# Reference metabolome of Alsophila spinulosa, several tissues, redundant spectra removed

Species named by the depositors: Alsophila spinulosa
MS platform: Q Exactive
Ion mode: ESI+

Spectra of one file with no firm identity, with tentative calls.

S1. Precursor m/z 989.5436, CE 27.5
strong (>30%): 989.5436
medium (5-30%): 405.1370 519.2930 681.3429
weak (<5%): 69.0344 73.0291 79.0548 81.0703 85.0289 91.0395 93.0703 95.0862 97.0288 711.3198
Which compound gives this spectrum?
Tentative composition C51H82NaO17+.
Fragment ions: 69.0344 C4H5O+; 73.0291 C3H5O2+; 79.0548 C6H7+; 81.0703 C6H9+; 85.0289 C4H5O2+; 91.0395 C3H7O3+; 93.0703 C7H9+; 95.0862 C7H11+; 97.0288 C5H5O2+; 405.1370 C15H26NaO11+; 519.2930 C27H44NaO8+; 711.3198 C33H52NaO15+; 989.5436 C51H82NaO17+ precursor

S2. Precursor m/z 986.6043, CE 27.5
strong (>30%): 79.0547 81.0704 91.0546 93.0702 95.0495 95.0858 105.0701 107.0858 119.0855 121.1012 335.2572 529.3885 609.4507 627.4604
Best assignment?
Low-mass fragments fit 121.1012 C9H13+, 119.0855 C9H11+, 107.0858 C8H11+, 105.0701 C8H9+, 95.0858 C7H11+, 95.0495 C6H7O+, 93.0702 C7H9+, 91.0546 C7H7+, 81.0704 C6H9+, 79.0547 C6H7+. No formula scored well. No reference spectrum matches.

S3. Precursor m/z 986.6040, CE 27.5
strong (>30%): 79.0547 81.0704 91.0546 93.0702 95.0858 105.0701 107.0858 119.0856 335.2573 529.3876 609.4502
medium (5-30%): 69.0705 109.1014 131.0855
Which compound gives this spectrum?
Low-mass fragments fit 131.0855 C10H11+, 119.0856 C9H11+, 109.1014 C8H13+, 107.0858 C8H11+, 105.0701 C8H9+, 95.0858 C7H11+, 93.0702 C7H9+, 91.0546 C7H7+, 81.0704 C6H9+, 79.0547 C6H7+. No formula scored well. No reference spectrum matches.

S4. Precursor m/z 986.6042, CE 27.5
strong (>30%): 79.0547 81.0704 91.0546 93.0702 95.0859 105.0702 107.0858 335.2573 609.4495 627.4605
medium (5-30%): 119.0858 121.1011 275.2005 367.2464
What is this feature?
Low-mass fragments fit 121.1011 C9H13+, 119.0858 C9H11+, 107.0858 C8H11+, 105.0702 C8H9+, 95.0859 C7H11+, 93.0702 C7H9+, 91.0546 C7H7+, 81.0704 C6H9+, 79.0547 C6H7+. No formula scored well. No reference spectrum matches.

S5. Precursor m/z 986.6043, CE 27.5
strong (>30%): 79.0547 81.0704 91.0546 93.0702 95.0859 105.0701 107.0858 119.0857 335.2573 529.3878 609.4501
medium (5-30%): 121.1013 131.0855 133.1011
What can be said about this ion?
Low-mass fragments fit 133.1011 C10H13+, 131.0855 C10H11+, 121.1013 C9H13+, 119.0857 C9H11+, 107.0858 C8H11+, 105.0701 C8H9+, 95.0859 C7H11+, 93.0702 C7H9+, 91.0546 C7H7+, 81.0704 C6H9+, 79.0547 C6H7+. No formula scored well. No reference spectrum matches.

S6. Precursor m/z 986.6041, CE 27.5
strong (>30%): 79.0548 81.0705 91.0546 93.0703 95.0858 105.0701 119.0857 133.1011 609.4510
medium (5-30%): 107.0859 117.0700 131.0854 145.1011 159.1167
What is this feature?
Low-mass fragments fit 159.1167 C12H15+, 145.1011 C11H13+, 133.1011 C10H13+, 131.0854 C10H11+, 119.0857 C9H11+, 117.0700 C9H9+, 107.0859 C8H11+, 105.0701 C8H9+, 95.0858 C7H11+, 93.0703 C7H9+, 91.0546 C7H7+, 81.0705 C6H9+, 79.0548 C6H7+. No formula scored well. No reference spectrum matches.

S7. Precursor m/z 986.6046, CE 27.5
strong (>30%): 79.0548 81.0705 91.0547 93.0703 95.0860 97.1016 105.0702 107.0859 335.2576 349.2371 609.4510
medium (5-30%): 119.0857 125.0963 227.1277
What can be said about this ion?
Low-mass fragments fit 125.0963 C8H13O+, 119.0857 C9H11+, 107.0859 C8H11+, 105.0702 C8H9+, 97.1016 C7H13+, 95.0860 C7H11+, 93.0703 C7H9+, 91.0547 C7H7+, 81.0705 C6H9+, 79.0548 C6H7+. No formula scored well. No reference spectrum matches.

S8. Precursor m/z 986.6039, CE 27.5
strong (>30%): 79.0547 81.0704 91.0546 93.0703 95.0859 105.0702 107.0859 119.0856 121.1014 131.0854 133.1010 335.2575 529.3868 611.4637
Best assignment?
Low-mass fragments fit 133.1010 C10H13+, 131.0854 C10H11+, 121.1014 C9H13+, 119.0856 C9H11+, 107.0859 C8H11+, 105.0702 C8H9+, 95.0859 C7H11+, 93.0703 C7H9+, 91.0546 C7H7+, 81.0704 C6H9+, 79.0547 C6H7+. No formula scored well. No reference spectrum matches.

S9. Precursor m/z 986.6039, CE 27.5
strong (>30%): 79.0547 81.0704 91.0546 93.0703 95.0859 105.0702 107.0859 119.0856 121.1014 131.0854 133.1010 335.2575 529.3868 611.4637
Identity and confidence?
Low-mass fragments fit 133.1010 C10H13+, 131.0854 C10H11+, 121.1014 C9H13+, 119.0856 C9H11+, 107.0859 C8H11+, 105.0702 C8H9+, 95.0859 C7H11+, 93.0703 C7H9+, 91.0546 C7H7+, 81.0704 C6H9+, 79.0547 C6H7+. No formula scored well. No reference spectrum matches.

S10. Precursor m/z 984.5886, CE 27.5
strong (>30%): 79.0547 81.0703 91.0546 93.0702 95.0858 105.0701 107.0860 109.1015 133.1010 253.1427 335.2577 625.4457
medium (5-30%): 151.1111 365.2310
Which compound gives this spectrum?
Low-mass fragments fit 133.1010 C10H13+, 109.1015 C8H13+, 107.0860 C8H11+, 105.0701 C8H9+, 95.0858 C7H11+, 93.0702 C7H9+, 91.0546 C7H7+, 81.0703 C6H9+, 79.0547 C6H7+. No formula scored well. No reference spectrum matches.

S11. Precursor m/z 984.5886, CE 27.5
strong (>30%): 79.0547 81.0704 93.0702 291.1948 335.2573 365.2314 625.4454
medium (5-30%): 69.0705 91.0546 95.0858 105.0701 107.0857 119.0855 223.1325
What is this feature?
Low-mass fragments fit 119.0855 C9H11+, 107.0857 C8H11+, 105.0701 C8H9+, 95.0858 C7H11+, 93.0702 C7H9+, 91.0546 C7H7+, 81.0704 C6H9+, 79.0547 C6H7+. No formula scored well. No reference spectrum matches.

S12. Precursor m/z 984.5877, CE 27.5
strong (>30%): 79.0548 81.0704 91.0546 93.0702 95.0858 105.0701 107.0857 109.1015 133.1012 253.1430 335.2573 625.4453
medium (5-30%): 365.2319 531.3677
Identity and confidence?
Low-mass fragments fit 133.1012 C10H13+, 109.1015 C8H13+, 107.0857 C8H11+, 105.0701 C8H9+, 95.0858 C7H11+, 93.0702 C7H9+, 91.0546 C7H7+, 81.0704 C6H9+, 79.0548 C6H7+. No formula scored well. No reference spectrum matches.

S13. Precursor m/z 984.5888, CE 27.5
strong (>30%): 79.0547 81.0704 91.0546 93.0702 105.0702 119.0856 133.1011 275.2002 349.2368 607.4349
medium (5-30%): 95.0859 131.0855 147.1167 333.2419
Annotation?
Low-mass fragments fit 147.1167 C11H15+, 133.1011 C10H13+, 131.0855 C10H11+, 119.0856 C9H11+, 105.0702 C8H9+, 95.0859 C7H11+, 93.0702 C7H9+, 91.0546 C7H7+, 81.0704 C6H9+, 79.0547 C6H7+. No formula scored well. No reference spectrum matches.

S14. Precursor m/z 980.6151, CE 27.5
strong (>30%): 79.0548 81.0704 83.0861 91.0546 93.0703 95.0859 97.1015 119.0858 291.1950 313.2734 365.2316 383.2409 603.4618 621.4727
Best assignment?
Low-mass fragments fit 119.0858 C9H11+, 97.1015 C7H13+, 95.0859 C7H11+, 93.0703 C7H9+, 91.0546 C7H7+, 83.0861 C6H11+, 81.0704 C6H9+, 79.0548 C6H7+. No formula scored well. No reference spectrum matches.

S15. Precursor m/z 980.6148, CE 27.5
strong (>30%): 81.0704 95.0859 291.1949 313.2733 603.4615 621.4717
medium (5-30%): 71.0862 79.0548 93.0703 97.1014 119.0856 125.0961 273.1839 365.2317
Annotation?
Low-mass fragments fit 125.0961 C8H13O+, 119.0856 C9H11+, 97.1014 C7H13+, 95.0859 C7H11+, 93.0703 C7H9+, 81.0704 C6H9+, 79.0548 C6H7+. No formula scored well. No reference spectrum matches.

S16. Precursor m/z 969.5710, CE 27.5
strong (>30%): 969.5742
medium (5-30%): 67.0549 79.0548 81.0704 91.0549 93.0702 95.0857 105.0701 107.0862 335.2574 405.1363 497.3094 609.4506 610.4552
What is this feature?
Low-mass fragments fit 107.0862 C8H11+, 105.0701 C8H9+, 95.0857 C7H11+, 93.0702 C7H9+, 81.0704 C6H9+, 79.0548 C6H7+. No formula scored well. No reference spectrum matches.

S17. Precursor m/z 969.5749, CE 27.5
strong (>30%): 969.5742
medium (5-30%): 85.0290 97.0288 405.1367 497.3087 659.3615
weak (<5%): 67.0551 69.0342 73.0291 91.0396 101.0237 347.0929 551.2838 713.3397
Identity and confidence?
C49H86NaO17+; most likely C49H86O17 as [M+Na]+. No structure assigned.
Fragment ions: 67.0551 C5H7+; 69.0342 C4H5O+; 73.0291 C3H5O2+; 85.0290 C4H5O2+; 91.0396 C3H7O3+; 97.0288 C5H5O2+; 101.0237 C4H5O3+; 347.0929 C21H15O5+; 405.1367 C15H26NaO11+; 497.3087 C25H46NaO8+; 659.3615 C31H56NaO13+; 969.5742 C49H86NaO17+ precursor

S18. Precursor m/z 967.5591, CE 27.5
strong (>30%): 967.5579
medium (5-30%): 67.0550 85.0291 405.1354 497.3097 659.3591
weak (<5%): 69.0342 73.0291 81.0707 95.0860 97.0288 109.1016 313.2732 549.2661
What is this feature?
Low-mass fragments fit 109.1016 C8H13+, 97.0288 C5H5O2+, 95.0860 C7H11+. No formula scored well. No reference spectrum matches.

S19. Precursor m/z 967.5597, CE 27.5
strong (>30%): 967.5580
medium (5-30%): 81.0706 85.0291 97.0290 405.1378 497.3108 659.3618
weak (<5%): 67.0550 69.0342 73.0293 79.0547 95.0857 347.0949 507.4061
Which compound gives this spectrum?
Low-mass fragments fit 97.0290 C5H5O2+, 95.0857 C7H11+, 79.0547 C6H7+. No formula scored well. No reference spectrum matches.

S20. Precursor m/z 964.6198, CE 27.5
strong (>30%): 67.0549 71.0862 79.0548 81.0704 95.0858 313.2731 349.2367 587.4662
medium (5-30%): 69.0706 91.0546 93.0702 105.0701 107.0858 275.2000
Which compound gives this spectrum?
Low-mass fragments fit 107.0858 C8H11+, 105.0701 C8H9+, 95.0858 C7H11+, 93.0702 C7H9+, 91.0546 C7H7+, 81.0704 C6H9+, 79.0548 C6H7+. No formula scored well. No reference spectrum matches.

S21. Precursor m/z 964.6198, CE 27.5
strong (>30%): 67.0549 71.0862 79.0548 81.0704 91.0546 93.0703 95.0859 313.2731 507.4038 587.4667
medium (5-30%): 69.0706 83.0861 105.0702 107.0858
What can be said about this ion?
Low-mass fragments fit 107.0858 C8H11+, 105.0702 C8H9+, 95.0859 C7H11+, 93.0703 C7H9+, 91.0546 C7H7+, 83.0861 C6H11+, 81.0704 C6H9+, 79.0548 C6H7+. No formula scored well. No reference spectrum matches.

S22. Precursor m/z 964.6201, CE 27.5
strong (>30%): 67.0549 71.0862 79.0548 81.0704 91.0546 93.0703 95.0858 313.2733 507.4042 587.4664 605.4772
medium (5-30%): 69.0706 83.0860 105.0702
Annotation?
Low-mass fragments fit 105.0702 C8H9+, 95.0858 C7H11+, 93.0703 C7H9+, 91.0546 C7H7+, 83.0860 C6H11+, 81.0704 C6H9+, 79.0548 C6H7+. No formula scored well. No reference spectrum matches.

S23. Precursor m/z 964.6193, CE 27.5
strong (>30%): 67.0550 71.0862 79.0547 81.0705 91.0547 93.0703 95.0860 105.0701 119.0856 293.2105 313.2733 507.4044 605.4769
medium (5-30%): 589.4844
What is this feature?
Low-mass fragments fit 119.0856 C9H11+, 105.0701 C8H9+, 95.0860 C7H11+, 93.0703 C7H9+, 91.0547 C7H7+, 81.0705 C6H9+, 79.0547 C6H7+. No formula scored well. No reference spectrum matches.

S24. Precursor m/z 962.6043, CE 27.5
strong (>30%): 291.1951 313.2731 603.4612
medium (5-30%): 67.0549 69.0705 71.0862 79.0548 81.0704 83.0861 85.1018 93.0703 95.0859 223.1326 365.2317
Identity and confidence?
Tentative composition C49H88NO17+.
Fragment ions: 67.0549 C5H7+; 69.0705 C5H9+; 71.0862 C5H11+; 79.0548 C6H7+; 81.0704 C6H9+; 83.0861 C6H11+; 85.1018 C6H13+; 93.0703 C7H9+; 95.0859 C7H11+; 223.1326 C13H19O3+; 291.1951 C18H27O3+; 313.2731 C19H37O3+; 365.2317 C21H33O5+; 603.4612 C37H63O6+

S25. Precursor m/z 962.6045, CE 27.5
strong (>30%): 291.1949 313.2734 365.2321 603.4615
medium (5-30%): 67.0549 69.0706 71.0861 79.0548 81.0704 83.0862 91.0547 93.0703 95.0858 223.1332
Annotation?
Tentative composition C49H88NO17+.
Fragment ions: 67.0549 C5H7+; 69.0706 C5H9+; 71.0861 C5H11+; 79.0548 C6H7+; 81.0704 C6H9+; 83.0862 C6H11+; 91.0547 C7H7+; 93.0703 C7H9+; 95.0858 C7H11+; 223.1332 C13H19O3+; 291.1949 C18H27O3+; 313.2734 C19H37O3+; 365.2321 C21H33O5+; 603.4615 C37H63O6+

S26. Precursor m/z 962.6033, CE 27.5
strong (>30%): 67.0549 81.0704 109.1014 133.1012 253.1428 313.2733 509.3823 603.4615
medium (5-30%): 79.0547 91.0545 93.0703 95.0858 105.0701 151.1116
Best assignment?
Tentative composition C49H88NO17+.
Fragment ions: 67.0549 C5H7+; 79.0547 C6H7+; 81.0704 C6H9+; 91.0545 C7H7+; 93.0703 C7H9+; 95.0858 C7H11+; 105.0701 C8H9+; 109.1014 C8H13+; 133.1012 C10H13+; 151.1116 C10H15O+; 253.1428 C14H21O4+; 313.2733 C19H37O3+; 603.4615 C37H63O6+

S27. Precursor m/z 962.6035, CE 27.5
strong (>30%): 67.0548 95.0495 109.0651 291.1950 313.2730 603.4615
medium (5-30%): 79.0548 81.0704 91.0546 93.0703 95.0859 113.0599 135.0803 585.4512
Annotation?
Tentative composition C49H88NO17+.
Fragment ions: 67.0548 C5H7+; 79.0548 C6H7+; 81.0704 C6H9+; 91.0546 C7H7+; 93.0703 C7H9+; 95.0495 C6H7O+; 95.0859 C7H11+; 109.0651 C7H9O+; 113.0599 C6H9O2+; 135.0803 C9H11O+; 291.1950 C18H27O3+; 313.2730 C19H37O3+; 585.4512 C37H61O5+; 603.4615 C37H63O6+

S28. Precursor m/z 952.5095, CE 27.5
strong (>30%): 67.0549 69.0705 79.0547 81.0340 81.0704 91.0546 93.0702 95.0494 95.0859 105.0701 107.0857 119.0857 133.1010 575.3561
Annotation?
Low-mass fragments fit 133.1010 C10H13+, 119.0857 C9H11+, 107.0857 C8H11+, 105.0701 C8H9+, 95.0859 C7H11+, 95.0494 C6H7O+, 93.0702 C7H9+, 91.0546 C7H7+, 81.0704 C6H9+, 81.0340 C5H5O+, 79.0547 C6H7+. No formula scored well. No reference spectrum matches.

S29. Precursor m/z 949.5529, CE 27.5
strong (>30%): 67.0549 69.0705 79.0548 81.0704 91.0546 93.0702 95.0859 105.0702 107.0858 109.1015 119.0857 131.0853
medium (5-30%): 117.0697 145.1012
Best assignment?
Low-mass fragments fit 145.1012 C11H13+, 131.0853 C10H11+, 119.0857 C9H11+, 117.0697 C9H9+, 109.1015 C8H13+, 107.0858 C8H11+, 105.0702 C8H9+, 95.0859 C7H11+, 93.0702 C7H9+, 91.0546 C7H7+, 81.0704 C6H9+, 79.0548 C6H7+. No formula scored well. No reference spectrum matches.
